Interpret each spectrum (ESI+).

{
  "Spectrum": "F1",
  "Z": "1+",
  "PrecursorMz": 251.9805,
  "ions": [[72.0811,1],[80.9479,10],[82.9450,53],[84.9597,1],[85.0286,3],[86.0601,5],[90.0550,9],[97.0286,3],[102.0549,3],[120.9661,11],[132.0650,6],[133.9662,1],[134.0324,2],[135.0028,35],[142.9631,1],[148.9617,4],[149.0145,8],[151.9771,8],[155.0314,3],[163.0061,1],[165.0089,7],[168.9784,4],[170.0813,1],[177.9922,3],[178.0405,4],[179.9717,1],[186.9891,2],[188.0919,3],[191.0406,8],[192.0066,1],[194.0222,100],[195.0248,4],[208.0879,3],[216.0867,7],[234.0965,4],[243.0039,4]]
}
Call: Unknown. Observed at 20 s.

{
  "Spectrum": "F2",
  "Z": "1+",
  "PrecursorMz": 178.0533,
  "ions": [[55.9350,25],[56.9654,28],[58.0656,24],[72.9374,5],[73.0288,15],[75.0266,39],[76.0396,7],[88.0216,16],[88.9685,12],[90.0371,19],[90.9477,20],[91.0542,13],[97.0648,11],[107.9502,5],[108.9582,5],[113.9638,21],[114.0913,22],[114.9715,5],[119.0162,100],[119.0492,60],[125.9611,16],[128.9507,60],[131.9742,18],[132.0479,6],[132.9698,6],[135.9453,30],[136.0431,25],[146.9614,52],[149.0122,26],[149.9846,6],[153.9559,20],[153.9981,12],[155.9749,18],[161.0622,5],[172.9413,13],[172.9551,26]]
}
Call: C6H12NO3S+; most likely C6H11NO3S as [M+H]+. No structure assigned. Some main peaks are unassigned, so the spectrum may be mixed. Observed at 36 s.

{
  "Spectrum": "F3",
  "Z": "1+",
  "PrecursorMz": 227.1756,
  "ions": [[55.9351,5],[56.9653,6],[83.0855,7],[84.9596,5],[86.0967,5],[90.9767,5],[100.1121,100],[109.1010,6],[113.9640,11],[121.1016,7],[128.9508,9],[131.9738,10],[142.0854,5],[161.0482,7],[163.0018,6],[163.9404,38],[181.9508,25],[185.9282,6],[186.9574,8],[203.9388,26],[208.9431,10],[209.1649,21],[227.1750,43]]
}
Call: Ion formula probably C12H23N2O2+. Observed at 73 s.
Annotated peaks: 83.0855 C6H11+; 86.0967 C5H12N+; 100.1121 C6H14N+; 109.1010 C8H13+; 121.1016 C9H13+; 142.0854 C7H12NO2+ (C5H11N lost); 209.1649 C12H21N2O+ (H2O lost); 227.1750 C12H23N2O2+ precursor
Candidates for C12H22N2O2 [M+H]+, with the chance of each: 1,8-diazacyclotetradecane-2,7-dione, O=C1CCCCC(=O)NCCCCCCN1, p=35%; 3-(2-methylbutyl)-6-propan-2-ylpiperazine-2,5-dione, CCC(C)CC1NC(=O)C(C(C)C)NC1=O, p=4%; none of these, p=61%

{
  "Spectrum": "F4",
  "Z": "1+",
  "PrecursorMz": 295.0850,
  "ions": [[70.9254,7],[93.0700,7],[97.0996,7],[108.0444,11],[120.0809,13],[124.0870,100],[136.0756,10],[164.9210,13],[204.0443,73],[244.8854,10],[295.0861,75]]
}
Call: C12H15N4O3S+; most likely C12H14N4O3S as [M+H]+. No structure assigned. Likely class: Benzene and substituted derivatives. This scan alone may not settle the call. Observed at 117 s.
Annotated peaks: 93.0700 C7H9+; 108.0444 C6H6NO+; 120.0809 C8H10N+; 124.0870 C6H10N3+; 136.0756 C8H10NO+; 204.0443 C6H10N3O3S+ (C6H5N lost); 295.0861 C12H15N4O3S+ precursor
Candidates for C12H14N4O3S [M+H]+, with the chance of each: Cc1cc(C)nc(NS(=O)(=O)c2ccc(N)c(O)c2)n1, p=7%; Cc1cc(C)nc(NS(=O)(=O)c2ccc(O)c(N)c2)n1, p=4%; Cc1cc(C)nc(NS(=O)(=O)c2ccc(NO)cc2)n1, p=4%; Cc1cc(NS(=O)(=O)c2ccc(N)c(O)c2)nc(C)n1 (in silico), p=3%; none of these, p=82%

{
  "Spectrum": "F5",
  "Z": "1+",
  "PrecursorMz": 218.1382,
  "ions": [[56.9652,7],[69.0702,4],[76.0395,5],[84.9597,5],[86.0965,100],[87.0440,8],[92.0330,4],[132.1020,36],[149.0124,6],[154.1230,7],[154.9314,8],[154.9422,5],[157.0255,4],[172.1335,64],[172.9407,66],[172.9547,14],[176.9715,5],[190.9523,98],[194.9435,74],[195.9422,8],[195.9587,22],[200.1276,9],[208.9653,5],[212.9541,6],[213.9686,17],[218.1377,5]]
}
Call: Composition C10H20NO4+; not identified further. Some main peaks are unassigned, so the spectrum may be mixed. Observed at 138 s.

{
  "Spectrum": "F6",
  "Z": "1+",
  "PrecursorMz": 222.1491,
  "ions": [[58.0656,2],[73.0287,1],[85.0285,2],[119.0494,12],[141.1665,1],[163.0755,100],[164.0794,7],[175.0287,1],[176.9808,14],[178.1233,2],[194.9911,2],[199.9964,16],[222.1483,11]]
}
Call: Ion formula probably C13H20NO2+. Observed at 163 s.
Annotated peaks: 119.0494 C8H7O+; 163.0755 C10H11O2+ (C3H9N lost); 222.1483 C13H20NO2+ precursor

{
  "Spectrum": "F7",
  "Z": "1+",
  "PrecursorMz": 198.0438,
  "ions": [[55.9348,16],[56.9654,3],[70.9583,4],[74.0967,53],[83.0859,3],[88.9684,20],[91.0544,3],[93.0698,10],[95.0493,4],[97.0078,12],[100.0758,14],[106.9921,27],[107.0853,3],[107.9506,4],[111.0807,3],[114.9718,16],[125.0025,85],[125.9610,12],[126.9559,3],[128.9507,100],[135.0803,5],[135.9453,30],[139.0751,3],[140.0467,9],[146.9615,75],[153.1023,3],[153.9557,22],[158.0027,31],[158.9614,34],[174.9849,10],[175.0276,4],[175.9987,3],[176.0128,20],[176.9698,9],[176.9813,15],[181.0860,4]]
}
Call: Fragments with one fitting formula: 100.0758 C5H10NO+, 93.0698 C7H9+, 74.0967 C4H12N+. Observed at 168 s.

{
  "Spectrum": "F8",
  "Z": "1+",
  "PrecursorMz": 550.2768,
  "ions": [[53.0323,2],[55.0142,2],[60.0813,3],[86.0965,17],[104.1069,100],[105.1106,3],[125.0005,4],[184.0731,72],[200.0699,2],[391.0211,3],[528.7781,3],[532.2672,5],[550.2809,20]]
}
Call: Fragments with one fitting formula: 104.1069 C5H14NO+, 86.0965 C5H12N+. Formula candidates: C27H45KNO8+ (score 0.08, explains 76%). Observed at 236 s.

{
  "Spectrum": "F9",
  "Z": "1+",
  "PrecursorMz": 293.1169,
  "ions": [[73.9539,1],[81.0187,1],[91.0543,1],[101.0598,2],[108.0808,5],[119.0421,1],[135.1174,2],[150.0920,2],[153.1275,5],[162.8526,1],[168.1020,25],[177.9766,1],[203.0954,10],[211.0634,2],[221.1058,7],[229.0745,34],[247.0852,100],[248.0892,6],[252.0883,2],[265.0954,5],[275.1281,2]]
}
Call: Fragments with one fitting formula: 153.1275 C10H17O+, 108.0808 C7H10N+. Observed at 239 s.

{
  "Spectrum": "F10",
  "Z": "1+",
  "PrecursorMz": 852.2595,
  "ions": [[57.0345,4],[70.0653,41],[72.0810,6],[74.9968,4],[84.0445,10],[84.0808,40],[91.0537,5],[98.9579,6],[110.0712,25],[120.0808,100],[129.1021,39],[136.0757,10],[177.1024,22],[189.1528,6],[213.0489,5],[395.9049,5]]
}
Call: Fragments with one fitting formula: 136.0757 C8H10NO+, 129.1021 C6H13N2O+, 120.0808 C8H10N+, 110.0712 C5H8N3+, 91.0537 C7H7+, 84.0808 C5H10N+, 84.0445 C4H6NO+, 72.0810 C4H10N+, 70.0653 C4H8N+. Observed at 246 s.

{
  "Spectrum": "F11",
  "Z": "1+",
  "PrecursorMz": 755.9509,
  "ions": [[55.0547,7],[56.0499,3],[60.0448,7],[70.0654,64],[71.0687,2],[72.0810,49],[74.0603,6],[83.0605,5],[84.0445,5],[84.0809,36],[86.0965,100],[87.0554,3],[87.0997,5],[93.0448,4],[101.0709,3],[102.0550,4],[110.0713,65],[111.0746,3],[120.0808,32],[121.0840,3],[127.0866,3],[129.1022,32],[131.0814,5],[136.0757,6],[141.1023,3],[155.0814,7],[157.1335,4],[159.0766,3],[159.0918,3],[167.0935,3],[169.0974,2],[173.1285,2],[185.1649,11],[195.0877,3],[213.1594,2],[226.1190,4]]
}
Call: Fragments with one fitting formula: 155.0814 C7H11N2O2+, 136.0757 C8H10NO+, 129.1022 C6H13N2O+, 120.0808 C8H10N+, 110.0713 C5H8N3+, 86.0965 C5H12N+, 84.0809 C5H10N+, 84.0445 C4H6NO+, 74.0603 C3H8NO+, 72.0810 C4H10N+, 70.0654 C4H8N+, 60.0448 C2H6NO+, 55.0547 C4H7+. Observed at 267 s.

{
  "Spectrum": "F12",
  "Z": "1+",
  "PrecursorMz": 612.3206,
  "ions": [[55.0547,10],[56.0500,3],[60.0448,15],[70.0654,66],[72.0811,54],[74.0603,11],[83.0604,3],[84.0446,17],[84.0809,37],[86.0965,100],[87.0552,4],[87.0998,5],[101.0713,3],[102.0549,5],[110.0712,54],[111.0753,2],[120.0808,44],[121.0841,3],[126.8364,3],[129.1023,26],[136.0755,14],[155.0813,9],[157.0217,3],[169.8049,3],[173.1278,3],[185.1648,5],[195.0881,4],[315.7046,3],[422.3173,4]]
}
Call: Fragments with one fitting formula: 155.0813 C7H11N2O2+, 136.0755 C8H10NO+, 129.1023 C6H13N2O+, 120.0808 C8H10N+, 110.0712 C5H8N3+, 86.0965 C5H12N+, 84.0809 C5H10N+, 84.0446 C4H6NO+, 74.0603 C3H8NO+, 72.0811 C4H10N+, 70.0654 C4H8N+, 60.0448 C2H6NO+, 55.0547 C4H7+. Observed at 267 s.

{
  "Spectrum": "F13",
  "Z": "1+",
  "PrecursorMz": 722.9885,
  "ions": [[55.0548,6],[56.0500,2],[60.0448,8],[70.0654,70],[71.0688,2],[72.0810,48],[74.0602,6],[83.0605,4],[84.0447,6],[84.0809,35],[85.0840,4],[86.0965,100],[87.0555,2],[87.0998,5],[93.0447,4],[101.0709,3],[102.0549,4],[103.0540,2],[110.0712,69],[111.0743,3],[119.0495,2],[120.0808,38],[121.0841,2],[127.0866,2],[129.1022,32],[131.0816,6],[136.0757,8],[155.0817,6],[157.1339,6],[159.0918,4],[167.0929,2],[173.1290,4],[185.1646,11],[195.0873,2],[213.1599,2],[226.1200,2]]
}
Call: Fragments with one fitting formula: 157.1339 C8H17N2O+, 155.0817 C7H11N2O2+, 136.0757 C8H10NO+, 131.0816 C5H11N2O2+, 129.1022 C6H13N2O+, 120.0808 C8H10N+, 110.0712 C5H8N3+, 86.0965 C5H12N+, 84.0809 C5H10N+, 84.0447 C4H6NO+, 74.0602 C3H8NO+, 72.0810 C4H10N+, 70.0654 C4H8N+, 60.0448 C2H6NO+, 55.0548 C4H7+. Observed at 269 s.

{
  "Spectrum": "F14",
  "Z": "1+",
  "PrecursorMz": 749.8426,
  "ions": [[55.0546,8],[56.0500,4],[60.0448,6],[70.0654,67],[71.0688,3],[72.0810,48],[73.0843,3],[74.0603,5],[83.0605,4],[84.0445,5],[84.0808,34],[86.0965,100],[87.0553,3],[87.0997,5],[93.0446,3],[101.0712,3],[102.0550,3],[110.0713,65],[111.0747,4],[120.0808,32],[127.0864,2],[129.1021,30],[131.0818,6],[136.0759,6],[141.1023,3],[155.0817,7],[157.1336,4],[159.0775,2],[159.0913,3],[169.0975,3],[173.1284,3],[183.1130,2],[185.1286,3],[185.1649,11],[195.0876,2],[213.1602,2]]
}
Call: Fragments with one fitting formula: 155.0817 C7H11N2O2+, 136.0759 C8H10NO+, 131.0818 C5H11N2O2+, 129.1021 C6H13N2O+, 120.0808 C8H10N+, 110.0713 C5H8N3+, 86.0965 C5H12N+, 84.0808 C5H10N+, 74.0603 C3H8NO+, 72.0810 C4H10N+, 70.0654 C4H8N+, 60.0448 C2H6NO+, 55.0546 C4H7+. Observed at 271 s.

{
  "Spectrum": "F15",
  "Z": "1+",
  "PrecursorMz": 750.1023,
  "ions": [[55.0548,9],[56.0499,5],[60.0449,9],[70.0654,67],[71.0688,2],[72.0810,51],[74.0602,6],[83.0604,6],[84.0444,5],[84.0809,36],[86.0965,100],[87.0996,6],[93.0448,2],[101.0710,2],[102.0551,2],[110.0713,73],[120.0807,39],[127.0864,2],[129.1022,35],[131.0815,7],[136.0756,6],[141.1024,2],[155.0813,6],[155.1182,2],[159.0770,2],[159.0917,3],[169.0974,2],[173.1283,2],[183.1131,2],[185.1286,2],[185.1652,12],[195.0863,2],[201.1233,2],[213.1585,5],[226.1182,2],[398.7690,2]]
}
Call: Fragments with one fitting formula: 155.0813 C7H11N2O2+, 136.0756 C8H10NO+, 131.0815 C5H11N2O2+, 129.1022 C6H13N2O+, 120.0807 C8H10N+, 110.0713 C5H8N3+, 86.0965 C5H12N+, 84.0809 C5H10N+, 84.0444 C4H6NO+, 83.0604 C4H7N2+, 74.0602 C3H8NO+, 72.0810 C4H10N+, 70.0654 C4H8N+, 60.0449 C2H6NO+, 55.0548 C4H7+. Observed at 274 s.
